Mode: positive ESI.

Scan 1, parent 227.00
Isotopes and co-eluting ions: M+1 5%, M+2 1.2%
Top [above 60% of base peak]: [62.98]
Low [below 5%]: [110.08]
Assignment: Reads as inorganic or metal-containing ion. Estimated probability 0.80. Elutes at 5.7 min.

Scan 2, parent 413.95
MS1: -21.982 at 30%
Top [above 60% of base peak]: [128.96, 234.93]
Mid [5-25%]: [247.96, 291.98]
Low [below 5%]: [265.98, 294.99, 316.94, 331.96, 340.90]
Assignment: Reads as inorganic or metal-containing ion. Estimated probability 0.80. Elutes at 5.7 min.

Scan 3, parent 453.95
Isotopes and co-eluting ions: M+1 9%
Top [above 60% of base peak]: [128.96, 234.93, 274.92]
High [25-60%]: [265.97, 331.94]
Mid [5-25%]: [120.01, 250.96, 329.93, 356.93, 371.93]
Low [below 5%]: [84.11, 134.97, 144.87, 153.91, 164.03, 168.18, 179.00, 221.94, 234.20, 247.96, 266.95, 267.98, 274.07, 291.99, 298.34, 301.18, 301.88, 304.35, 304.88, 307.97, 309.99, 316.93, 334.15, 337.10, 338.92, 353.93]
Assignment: Reads as inorganic or metal-containing ion. Estimated probability 0.80. Elutes at 5.7 min.

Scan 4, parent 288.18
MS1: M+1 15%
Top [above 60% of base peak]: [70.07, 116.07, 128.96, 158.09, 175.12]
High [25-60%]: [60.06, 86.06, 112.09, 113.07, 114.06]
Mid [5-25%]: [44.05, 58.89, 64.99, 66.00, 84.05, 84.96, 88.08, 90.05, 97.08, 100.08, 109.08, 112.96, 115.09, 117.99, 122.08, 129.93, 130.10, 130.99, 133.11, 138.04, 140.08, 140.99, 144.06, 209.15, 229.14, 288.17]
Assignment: Tentative composition C14H26NO5+. This spectrum alone may not be enough to confirm it. Elutes at 5.8 min.

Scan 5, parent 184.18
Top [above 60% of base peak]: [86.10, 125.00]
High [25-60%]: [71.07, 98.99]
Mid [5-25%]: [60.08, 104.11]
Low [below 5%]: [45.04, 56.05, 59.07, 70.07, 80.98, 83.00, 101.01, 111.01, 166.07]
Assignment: Tentative composition C10H22N3+. This scan alone may not settle the call. Elutes at 6.5 min.

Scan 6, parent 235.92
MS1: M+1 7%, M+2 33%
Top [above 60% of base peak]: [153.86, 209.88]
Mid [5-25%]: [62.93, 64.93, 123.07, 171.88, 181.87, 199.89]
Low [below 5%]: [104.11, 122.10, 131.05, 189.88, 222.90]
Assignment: Reads as inorganic or metal-containing ion. Estimated probability 0.80. Elutes at 6.5 min.

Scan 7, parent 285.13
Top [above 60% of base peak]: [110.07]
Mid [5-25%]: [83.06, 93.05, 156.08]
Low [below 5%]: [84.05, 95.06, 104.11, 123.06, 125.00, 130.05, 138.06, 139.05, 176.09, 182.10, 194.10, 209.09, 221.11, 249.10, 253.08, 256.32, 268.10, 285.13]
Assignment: Tentative composition C10H17N6O4+. Estimated probability 0.62. Elutes at 6.5 min.

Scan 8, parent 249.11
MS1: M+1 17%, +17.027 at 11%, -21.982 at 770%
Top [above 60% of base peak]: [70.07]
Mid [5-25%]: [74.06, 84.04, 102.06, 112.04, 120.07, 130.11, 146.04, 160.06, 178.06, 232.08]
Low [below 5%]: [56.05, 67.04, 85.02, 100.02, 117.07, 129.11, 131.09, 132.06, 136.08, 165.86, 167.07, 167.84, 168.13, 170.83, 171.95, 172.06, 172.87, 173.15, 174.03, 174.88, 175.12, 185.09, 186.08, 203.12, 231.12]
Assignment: Tentative composition C9H17N2O6+. This spectrum alone may not be enough to confirm it. Estimated probability 0.68. Elutes at 6.6 min.
Ranked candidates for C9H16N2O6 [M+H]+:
Thr-Glu, CC(O)C(N)C(=O)NC(CCC(=O)O)C(=O)O (0.33)
gamma-glutamylthreonine, CC(O)C(NC(=O)CCC(N)C(=O)O)C(=O)O (0.03)
not listed (0.64)

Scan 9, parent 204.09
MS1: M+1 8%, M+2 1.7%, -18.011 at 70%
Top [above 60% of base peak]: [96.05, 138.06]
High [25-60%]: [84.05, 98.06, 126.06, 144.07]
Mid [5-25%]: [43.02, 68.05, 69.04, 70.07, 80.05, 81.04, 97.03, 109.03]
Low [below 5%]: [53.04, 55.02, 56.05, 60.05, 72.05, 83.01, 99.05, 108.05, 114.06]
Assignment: Tentative composition C7H14N3O4+. This spectrum alone may not be enough to confirm it. Elutes at 6.8 min.

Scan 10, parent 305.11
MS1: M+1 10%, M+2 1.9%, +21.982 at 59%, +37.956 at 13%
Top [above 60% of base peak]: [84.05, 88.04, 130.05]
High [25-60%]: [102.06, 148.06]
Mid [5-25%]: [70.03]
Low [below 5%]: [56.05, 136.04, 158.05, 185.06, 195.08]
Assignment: Ion C10H17N4O7+, likely [M+H]+ of C10H16N4O7; structure open. Estimated probability 0.78. Elutes at 7.0 min.

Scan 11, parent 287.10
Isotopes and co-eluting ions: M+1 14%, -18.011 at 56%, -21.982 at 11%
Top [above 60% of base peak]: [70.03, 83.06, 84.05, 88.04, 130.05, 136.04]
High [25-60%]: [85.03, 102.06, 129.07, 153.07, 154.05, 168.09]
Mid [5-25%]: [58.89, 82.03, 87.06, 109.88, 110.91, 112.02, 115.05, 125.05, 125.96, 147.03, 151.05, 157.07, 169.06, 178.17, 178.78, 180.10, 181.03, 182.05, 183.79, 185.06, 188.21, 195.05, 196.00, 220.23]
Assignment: Tentative composition C10H15N4O6+. Another ion of the same compound would help confirm this. Elutes at 7.0 min.

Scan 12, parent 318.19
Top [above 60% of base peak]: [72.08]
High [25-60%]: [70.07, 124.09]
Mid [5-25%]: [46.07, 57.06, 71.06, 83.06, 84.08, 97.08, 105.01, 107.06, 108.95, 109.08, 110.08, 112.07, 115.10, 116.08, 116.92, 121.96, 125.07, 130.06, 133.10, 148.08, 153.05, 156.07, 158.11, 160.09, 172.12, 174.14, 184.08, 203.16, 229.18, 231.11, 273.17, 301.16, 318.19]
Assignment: Tentative composition C15H28NO6+. This spectrum alone may not be enough to confirm it. Elutes at 7.3 min.

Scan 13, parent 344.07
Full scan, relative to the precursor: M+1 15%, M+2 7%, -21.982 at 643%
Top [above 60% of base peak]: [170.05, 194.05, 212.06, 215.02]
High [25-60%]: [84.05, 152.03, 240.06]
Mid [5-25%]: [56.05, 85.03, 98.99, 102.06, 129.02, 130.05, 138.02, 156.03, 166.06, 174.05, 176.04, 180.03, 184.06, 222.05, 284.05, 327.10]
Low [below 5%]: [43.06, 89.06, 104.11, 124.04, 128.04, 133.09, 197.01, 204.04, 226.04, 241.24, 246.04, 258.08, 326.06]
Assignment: Likely calcium adduct ion: CaC12H20N2O5S+. Estimated probability 0.60. Elutes at 7.6 min.

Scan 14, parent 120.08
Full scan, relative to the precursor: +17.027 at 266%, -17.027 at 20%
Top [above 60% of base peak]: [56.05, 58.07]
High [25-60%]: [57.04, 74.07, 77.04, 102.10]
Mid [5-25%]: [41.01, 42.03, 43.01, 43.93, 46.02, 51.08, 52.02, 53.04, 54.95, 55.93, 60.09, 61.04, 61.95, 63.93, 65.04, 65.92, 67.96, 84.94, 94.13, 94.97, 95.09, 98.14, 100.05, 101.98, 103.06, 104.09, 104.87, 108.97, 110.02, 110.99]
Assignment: Tentative composition C5H14NS+. This spectrum alone may not be enough to confirm it. Elutes at 9.7 min.

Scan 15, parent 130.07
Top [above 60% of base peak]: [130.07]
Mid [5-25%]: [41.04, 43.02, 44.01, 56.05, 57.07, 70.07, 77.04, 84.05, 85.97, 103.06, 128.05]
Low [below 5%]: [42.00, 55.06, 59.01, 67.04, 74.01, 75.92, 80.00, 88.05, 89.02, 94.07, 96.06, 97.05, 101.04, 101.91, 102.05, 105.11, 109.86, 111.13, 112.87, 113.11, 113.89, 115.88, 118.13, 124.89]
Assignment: Tentative composition C6H12NS+. Elutes at 10.1 min.

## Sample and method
Organism or sample type: Homo sapiens
MS platform: ABI Sciex 6600 TripleTOF
Material: breast cancer cells
Strain: MCF-7
Genotype: wild type
Sample: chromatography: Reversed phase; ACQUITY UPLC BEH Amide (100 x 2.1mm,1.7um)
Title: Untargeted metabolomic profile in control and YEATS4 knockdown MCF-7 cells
